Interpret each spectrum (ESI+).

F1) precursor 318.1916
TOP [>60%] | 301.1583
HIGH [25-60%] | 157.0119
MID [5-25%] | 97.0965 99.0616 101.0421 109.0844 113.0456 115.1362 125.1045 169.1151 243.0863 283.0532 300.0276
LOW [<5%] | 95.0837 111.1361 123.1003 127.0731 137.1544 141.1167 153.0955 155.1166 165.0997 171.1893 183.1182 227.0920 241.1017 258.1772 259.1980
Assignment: The ion is C15H28NO6+. This scan alone may not settle the call. Some main peaks are unassigned, so the spectrum may be mixed. Observed at 14.9 min.

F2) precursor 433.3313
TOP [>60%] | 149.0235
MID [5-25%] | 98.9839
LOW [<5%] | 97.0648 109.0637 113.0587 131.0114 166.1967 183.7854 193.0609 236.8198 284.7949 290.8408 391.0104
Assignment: Ion formula probably C27H45O4+. This scan alone may not settle the call. Estimated probability 0.71. Observed at 14.8 min.
Peak assignments: 149.0235: C8H5O3+

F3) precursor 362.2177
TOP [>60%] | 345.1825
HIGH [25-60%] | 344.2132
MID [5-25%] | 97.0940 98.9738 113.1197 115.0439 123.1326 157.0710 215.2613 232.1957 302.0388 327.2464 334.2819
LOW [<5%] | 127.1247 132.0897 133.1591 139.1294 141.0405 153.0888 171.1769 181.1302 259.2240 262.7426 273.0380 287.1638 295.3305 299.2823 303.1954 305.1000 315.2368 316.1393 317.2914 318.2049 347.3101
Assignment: Ion formula probably C17H32NO7+. This scan alone may not settle the call. Observed at 14.8 min.

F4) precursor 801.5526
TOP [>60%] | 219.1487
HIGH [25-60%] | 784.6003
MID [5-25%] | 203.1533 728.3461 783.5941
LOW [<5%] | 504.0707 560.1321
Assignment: Tentatively Irganox 3114, CC(C)(C)c1cc(Cn2c(=O)n(Cc3cc(C(C)(C)C)c(O)c(C(C)(C)C)c3)c(=O)n(Cc3cc(C(C)(C)C)c(O)c(C(C)(C)C)c3)c2=O)cc(C(C)(C)C)c1O or a related isomer (C48H69N3O6, [M+NH4]+). This scan alone may not settle the call. Estimated probability 0.66. Observed at 14.5 min.
Structure candidates for C48H69N3O6 [M+NH4]+, most likely first: Irganox 3114, CC(C)(C)c1cc(Cn2c(=O)n(Cc3cc(C(C)(C)C)c(O)c(C(C)(C)C)c3)c(=O)n(Cc3cc(C(C)(C)C)c(O)c(C(C)(C)C)c3)c2=O)cc(C(C)(C)C)c1O 0.28 | something else 0.72
Peak assignments: 219.1487: C13H19N2O+ | 203.1533: C13H19N2+

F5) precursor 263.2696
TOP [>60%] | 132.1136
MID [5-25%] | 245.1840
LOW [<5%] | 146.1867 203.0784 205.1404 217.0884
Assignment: Ion formula probably C14H35N2O2+. This scan alone may not settle the call. Estimated probability 0.73. Observed at 14.5 min.

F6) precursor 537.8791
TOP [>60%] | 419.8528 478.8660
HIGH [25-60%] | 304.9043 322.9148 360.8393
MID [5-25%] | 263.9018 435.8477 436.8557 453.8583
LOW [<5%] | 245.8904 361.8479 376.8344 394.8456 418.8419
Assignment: Reads as inorganic or metal-containing ion. Estimated probability 0.80. Observed at 14.8 min.

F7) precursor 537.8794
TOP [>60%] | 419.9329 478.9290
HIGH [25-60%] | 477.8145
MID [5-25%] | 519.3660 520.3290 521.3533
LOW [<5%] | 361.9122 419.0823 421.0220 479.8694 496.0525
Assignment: Reads as inorganic or metal-containing ion. Estimated probability 0.65. Observed at 15.1 min.

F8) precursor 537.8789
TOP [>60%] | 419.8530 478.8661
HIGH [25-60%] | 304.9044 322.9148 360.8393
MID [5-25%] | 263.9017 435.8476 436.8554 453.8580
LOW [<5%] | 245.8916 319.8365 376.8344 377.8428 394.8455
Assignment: Reads as inorganic or metal-containing ion. Estimated probability 0.80. Observed at 14.5 min.

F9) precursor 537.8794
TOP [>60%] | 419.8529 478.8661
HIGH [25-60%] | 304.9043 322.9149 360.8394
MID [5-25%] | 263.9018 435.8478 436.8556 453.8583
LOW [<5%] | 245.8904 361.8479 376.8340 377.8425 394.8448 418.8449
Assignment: Reads as inorganic or metal-containing ion. Estimated probability 0.80. Observed at 15.1 min.

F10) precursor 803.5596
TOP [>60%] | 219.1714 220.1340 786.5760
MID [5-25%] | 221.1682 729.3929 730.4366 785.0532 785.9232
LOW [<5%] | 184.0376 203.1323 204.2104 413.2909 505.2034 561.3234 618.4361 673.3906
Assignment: Ion formula probably C48H73N4O6+. What was isolated is the M+2 isotope of that ion. Observed at 14.7 min.

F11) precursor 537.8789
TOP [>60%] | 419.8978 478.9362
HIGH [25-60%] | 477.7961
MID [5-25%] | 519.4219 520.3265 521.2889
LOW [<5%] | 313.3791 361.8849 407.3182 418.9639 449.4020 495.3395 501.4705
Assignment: Reads as inorganic or metal-containing ion. This scan alone may not settle the call. Estimated probability 0.78. Observed at 15.0 min.

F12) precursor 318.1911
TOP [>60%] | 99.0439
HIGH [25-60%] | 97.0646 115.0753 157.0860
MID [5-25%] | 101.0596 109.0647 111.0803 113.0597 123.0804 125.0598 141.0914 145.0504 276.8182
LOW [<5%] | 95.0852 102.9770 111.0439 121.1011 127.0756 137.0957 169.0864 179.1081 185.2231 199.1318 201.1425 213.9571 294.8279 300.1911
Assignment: Likely formula C15H24O6 ([M+NH4]+, ion C15H28NO6+). Estimated probability 0.87. Observed at 15.1 min.
Structure candidates for C15H24O6 [M+NH4]+, most likely first: CC=COC1C(C2COC(C)(C)O2)OC2OC(C)(C)OC21 0.11 | something else 0.89
Peak assignments: 169.0864: C9H13O3+ | 157.0860: C8H13O3+ | 145.0504: C6H9O4+ | 141.0914: C8H13O2+ | 137.0957: C9H13O+ | 127.0756: C7H11O2+ | 125.0598: C7H9O2+ | 123.0804: C8H11O+ | 115.0753: C6H11O2+ | 113.0597: C6H9O2+ | 111.0803: C7H11O+ | 111.0439: C6H7O2+ | 109.0647: C7H9O+ | 101.0596: C5H9O2+ | 99.0439: C5H7O2+ | 97.0646: C6H9O+ | 95.0852: C7H11+

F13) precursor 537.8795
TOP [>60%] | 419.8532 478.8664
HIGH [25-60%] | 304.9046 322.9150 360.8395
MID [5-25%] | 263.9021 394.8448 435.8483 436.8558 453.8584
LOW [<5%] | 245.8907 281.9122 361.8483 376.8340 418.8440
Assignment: Reads as inorganic or metal-containing ion. Estimated probability 0.80. Observed at 14.7 min.

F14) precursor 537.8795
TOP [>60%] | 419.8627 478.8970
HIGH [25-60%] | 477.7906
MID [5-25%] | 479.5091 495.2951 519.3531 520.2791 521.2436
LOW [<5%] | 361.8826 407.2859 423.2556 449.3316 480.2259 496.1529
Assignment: Reads as inorganic or metal-containing ion. This scan alone may not settle the call. Estimated probability 0.78. Observed at 14.7 min.

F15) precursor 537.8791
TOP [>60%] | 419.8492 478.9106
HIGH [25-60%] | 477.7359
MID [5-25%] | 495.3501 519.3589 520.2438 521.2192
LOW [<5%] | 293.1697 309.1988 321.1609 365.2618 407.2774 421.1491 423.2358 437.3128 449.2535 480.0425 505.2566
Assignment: Reads as inorganic or metal-containing ion. This scan alone may not settle the call. Estimated probability 0.78. Observed at 14.8 min.

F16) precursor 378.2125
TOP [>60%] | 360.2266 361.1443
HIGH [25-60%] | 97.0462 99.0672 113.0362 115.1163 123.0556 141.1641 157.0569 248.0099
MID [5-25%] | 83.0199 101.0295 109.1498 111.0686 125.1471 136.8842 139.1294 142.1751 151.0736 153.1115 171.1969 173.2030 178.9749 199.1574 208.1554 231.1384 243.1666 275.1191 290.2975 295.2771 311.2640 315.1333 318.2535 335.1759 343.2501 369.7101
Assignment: Small ions: 141.1641 C10H21+, 123.0556 C6H7N2O+. Observed at 15.0 min.

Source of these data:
Organism or sample type: Homo sapiens
Acquired on: LTQ Velos ETD
Clinical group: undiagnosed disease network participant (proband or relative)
Material: blood plasma
Method: LC-MS/MS lipidomics positive mode
Study: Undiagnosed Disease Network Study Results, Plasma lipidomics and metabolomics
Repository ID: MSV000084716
